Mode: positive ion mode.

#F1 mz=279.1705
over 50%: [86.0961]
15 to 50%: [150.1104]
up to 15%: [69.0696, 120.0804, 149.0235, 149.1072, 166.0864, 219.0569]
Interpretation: Tentatively H-Ile-Phe, CCC(C)C(N)C(=O)NC(Cc1ccccc1)C(=O)O or a related isomer (C15H22N2O3, [M+H]+). Class: Carboxylic acids and derivatives. It comes off at 3.7 min.
Structure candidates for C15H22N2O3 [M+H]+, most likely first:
- H-Ile-Phe, CCC(C)C(N)C(=O)NC(Cc1ccccc1)C(=O)O: 37%
- something else: 63%
Assigned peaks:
- m/z 69.0696 C5H9+
- m/z 86.0961 C5H12N+
- m/z 120.0804 C8H10N+
- m/z 149.1072 C9H13N2+

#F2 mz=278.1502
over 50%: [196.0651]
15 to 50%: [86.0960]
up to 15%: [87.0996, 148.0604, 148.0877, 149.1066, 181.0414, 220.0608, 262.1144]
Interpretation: Ion formula probably C14H20N3O3+. This ion alone may not settle the call. Much of the strong signal is not assigned to this ion. It comes off at 3.8 min.

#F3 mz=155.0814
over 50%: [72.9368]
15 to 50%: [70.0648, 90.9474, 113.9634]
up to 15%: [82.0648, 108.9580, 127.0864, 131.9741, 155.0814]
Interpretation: Ion formula probably C7H11N2O2+. Much of the strong signal is not assigned to this ion. It comes off at 3.8 min.

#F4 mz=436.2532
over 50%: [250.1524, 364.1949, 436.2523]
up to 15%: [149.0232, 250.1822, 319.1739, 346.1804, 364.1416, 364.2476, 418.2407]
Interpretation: Ion formula probably C19H35N5NaO5+. It comes off at 3.9 min.
Assigned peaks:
- m/z 250.1524 C11H21N3NaO2+
- m/z 319.1739 C14H24N4NaO3+
- m/z 364.1949 C15H27N5NaO4+ loss of C4H8O
- m/z 418.2407 C19H33N5NaO4+ loss of H2O
- m/z 436.2523 precursor

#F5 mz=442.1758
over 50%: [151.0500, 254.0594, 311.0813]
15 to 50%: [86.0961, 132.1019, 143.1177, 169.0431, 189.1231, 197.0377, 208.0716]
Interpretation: Small ions: 143.1177 C7H15N2O+, 132.1019 C6H14NO2+, 86.0961 C5H12N+. Candidate ion formulas, none certain: C18H28N5O6S+, score 0.16. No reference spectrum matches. It comes off at 4.0 min.

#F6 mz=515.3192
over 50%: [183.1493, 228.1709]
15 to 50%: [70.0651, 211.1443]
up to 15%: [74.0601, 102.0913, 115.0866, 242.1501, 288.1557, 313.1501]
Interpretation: Ion C23H43N6O7+, likely [M+H]+ of C23H42N6O7; structure open. Class: Polypeptides. It comes off at 4.0 min.
Assigned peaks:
- m/z 70.0651 C4H8N+
- m/z 102.0913 C5H12NO+
- m/z 115.0866 C5H11N2O+
- m/z 183.1493 C10H19N2O+
- m/z 211.1443 C11H19N2O2+
- m/z 228.1709 C11H22N3O2+
- m/z 242.1501 C11H20N3O3+
- m/z 313.1501 C13H21N4O5+

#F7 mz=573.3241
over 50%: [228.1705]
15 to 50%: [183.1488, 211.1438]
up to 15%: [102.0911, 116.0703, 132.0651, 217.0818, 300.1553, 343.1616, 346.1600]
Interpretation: Small ions: 132.0651 C5H10NO3+, 116.0703 C5H10NO2+, 102.0911 C5H12NO+. No formula scored well. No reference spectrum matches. It comes off at 4.2 min.

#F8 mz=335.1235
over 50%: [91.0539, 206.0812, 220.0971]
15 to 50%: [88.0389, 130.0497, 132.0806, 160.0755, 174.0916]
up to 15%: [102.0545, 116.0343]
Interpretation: Ion C16H19N2O6+, likely [M+H]+ of C16H18N2O6; structure open. It comes off at 4.2 min.
Assigned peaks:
- m/z 88.0389 C3H6NO2+
- m/z 91.0539 C7H7+
- m/z 102.0545 C4H8NO2+
- m/z 116.0343 C4H6NO3+
- m/z 130.0497 C5H8NO3+
- m/z 132.0806 C9H10N+
- m/z 160.0755 C10H10NO+
- m/z 174.0916 C11H12NO+
- m/z 206.0812 C11H12NO3+
- m/z 220.0971 C12H14NO3+

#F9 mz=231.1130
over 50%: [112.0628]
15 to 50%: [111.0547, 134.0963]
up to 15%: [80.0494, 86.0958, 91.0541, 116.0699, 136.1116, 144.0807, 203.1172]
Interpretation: [M+H]+ of C13H14N2O2; best candidate, uncertain: Streptodiketopiperazine B, C=C1NC(=O)C(Cc2ccccc2)N(C)C1=O. It comes off at 4.3 min.
Structure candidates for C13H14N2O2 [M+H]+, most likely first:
- Streptodiketopiperazine B, C=C1NC(=O)C(Cc2ccccc2)N(C)C1=O: 51%
- C=C1C(=O)NC(Cc2ccccc2)C(=O)N1C (in silico): 5%
- something else: 44%
Assigned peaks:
- m/z 80.0494 C5H6N+
- m/z 91.0541 C7H7+
- m/z 111.0547 C5H7N2O+
- m/z 116.0699 C5H10NO2+
- m/z 134.0963 C9H12N+ loss of C4H3NO2
- m/z 144.0807 C10H10N+ loss of C3H5NO2
- m/z 203.1172 C12H15N2O+ loss of CO

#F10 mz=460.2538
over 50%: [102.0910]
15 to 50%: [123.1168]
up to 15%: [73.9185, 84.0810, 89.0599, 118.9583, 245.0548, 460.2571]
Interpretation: Candidate ion formulas, none certain: C22H38NO9+, score 0.73. Assuming C22H38NO9+: assigned ions: 123.1168 C9H15+, 89.0599 C4H9O2+. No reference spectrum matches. It comes off at 4.4 min.

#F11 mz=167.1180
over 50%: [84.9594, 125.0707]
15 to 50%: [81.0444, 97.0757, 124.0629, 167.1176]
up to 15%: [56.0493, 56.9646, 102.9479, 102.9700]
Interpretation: [M+H]+ of C9H14N2O; best candidate, uncertain: 3-Isobutyl-2-methoxypyrazine, COc1nccnc1CC(C)C. Class: Diazines. It comes off at 4.5 min.
Structure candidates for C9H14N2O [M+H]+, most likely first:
- 3-Isobutyl-2-methoxypyrazine, COc1nccnc1CC(C)C: 70%
- 5-methyl-3-(2-methylpropyl)-1H-pyrazin-2-one, Cc1c[nH]c(=O)c(CC(C)C)n1: 4%
- something else: 26%
Assigned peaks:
- m/z 56.0493 C3H6N+
- m/z 81.0444 C4H5N2+ loss of C5H10O
- m/z 97.0757 C5H9N2+ loss of C4H6O
- m/z 124.0629 C6H8N2O+•
- m/z 125.0707 C6H9N2O+ loss of C3H6
- m/z 167.1176 precursor

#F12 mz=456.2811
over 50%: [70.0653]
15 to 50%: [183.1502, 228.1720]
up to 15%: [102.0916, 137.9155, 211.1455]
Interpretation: Small ions: 102.0916 C5H12NO+, 70.0653 C4H8N+. No formula scored well. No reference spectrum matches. It comes off at 4.7 min.

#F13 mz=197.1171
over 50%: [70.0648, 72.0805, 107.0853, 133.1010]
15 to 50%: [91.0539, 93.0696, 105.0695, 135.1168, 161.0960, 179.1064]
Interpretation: Precursor loses H2O to 179.1064, 2 H2O to 161.0960, CH2O2 + H2O to 133.1010. Small ions: 135.1168 C10H15+, 133.1010 C10H13+, 107.0853 C8H11+, 105.0695 C8H9+, 93.0696 C7H9+, 91.0539 C7H7+, 72.0805 C4H10N+. No formula scored well. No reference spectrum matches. It comes off at 4.7 min.

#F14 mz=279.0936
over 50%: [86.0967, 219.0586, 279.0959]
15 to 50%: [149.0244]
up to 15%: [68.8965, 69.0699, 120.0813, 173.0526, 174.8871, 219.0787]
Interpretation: Small ions: 86.0967 C5H12N+, 69.0699 C5H9+. No formula scored well. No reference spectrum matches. It comes off at 4.7 min.

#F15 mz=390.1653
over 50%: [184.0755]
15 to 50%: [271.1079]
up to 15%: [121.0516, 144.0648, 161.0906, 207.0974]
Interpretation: Candidate ion formulas, none certain: C19H24N3O6+, score 0.31. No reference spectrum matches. It comes off at 4.8 min.

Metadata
Species: Amycolatopsis japonicum
Mass spectrometer: Orbitrap ID-X
Preparation in this study: Agar plate cultures sampled spatially; non-targeted LC-MS/MS on Orbitrap ID-X.
Sample: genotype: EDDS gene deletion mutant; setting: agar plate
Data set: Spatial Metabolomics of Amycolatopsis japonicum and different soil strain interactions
